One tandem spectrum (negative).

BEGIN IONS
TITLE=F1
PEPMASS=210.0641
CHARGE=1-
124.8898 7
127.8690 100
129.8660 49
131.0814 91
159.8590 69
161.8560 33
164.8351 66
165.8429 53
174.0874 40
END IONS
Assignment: Composition C6H13ClN3O3-; not identified further. This ion alone may not settle the call. Much of the strong signal is not assigned to this ion. The spectrum may be mixed. RT = 1.3 min Energy setting: 40.

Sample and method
Species: Edwardsiella tarda
Instrument: Agilent 6470A
Preparation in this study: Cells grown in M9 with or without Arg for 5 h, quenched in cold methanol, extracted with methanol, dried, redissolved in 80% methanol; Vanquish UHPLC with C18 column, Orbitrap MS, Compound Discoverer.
Strain: ATCC 15947
Medium: M9 minimal medium
Material: Bacterial cells
Treatment: control (no arginine)
Time: 5 h
Title: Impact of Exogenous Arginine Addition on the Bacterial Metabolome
